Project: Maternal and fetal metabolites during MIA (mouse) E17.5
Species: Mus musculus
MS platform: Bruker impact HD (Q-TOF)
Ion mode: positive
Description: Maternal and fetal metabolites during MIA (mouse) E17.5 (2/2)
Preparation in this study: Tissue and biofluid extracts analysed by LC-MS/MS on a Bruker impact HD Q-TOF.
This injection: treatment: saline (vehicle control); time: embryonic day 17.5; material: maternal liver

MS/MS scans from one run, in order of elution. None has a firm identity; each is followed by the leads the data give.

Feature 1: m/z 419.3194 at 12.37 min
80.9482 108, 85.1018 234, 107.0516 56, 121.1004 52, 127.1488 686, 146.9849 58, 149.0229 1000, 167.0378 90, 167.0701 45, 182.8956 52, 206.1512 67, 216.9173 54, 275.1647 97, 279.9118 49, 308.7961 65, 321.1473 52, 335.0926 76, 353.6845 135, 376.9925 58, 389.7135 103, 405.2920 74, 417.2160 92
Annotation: Ion C26H43O4+, likely [M+H]+ of C26H42O4; structure open. This scan alone may not settle the call.
Assigned peaks: 275.1647 C17H23O3+ loss of C9H20O; 167.0701 C9H11O3+; 149.0229 C8H5O3+; 127.1488 C9H19+; 85.1018 C6H13+
Possible structures for C26H42O4 [M+H]+ (probability): Diisononyl phthalate, CC(C)CCCCCCOC(=O)c1ccccc1C(=O)OCCCCCCC(C)C (9%); Octyl decyl phthalate, CCCCCCCCCCOC(=O)c1ccccc1C(=O)OCCCCCCCC (5%); bis(3,4,4-trimethylhexyl) benzene-1,2-dicarboxylate, CCC(C)(C)C(C)CCOC(=O)c1ccccc1C(=O)OCCC(C)C(C)(C)CC (5%); Bis(3,5,5-trimethylhexyl) phthalate, CC(CCOC(=O)c1ccccc1C(=O)OCCC(C)CC(C)(C)C)CC(C)(C)C (5%); bis(4,5-dimethylheptyl) benzene-1,2-dicarboxylate, CCC(C)C(C)CCCOC(=O)c1ccccc1C(=O)OCCCC(C)C(C)CC (4%); other (72%)

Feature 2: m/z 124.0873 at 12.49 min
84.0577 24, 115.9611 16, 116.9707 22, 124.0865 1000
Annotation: Best ion formula, uncertain: C6H10N3+.

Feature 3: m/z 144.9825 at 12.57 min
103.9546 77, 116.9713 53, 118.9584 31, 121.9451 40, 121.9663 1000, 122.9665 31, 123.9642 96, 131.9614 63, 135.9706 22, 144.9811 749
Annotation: Reads as inorganic or metal-containing ion.

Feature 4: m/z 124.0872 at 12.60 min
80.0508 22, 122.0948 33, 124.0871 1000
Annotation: Composition C6H10N3+; not identified further. This scan alone may not settle the call.

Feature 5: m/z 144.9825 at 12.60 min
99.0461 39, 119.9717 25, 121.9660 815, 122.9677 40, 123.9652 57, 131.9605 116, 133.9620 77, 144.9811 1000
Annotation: Reads as inorganic or metal-containing ion.

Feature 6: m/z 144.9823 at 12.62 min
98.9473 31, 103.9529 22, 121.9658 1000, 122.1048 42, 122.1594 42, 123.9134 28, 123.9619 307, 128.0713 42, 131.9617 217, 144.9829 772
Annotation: Reads as inorganic or metal-containing ion.

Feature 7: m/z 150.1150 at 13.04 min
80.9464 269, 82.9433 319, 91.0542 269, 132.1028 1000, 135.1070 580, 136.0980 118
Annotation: Small ions: 132.1028 C6H14NO2+, 91.0542 C7H7+. Possible markers: 91.0542 (benzyl or tropylium).

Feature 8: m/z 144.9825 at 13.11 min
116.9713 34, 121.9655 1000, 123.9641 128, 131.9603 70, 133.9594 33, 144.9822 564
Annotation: Reads as inorganic or metal-containing ion.
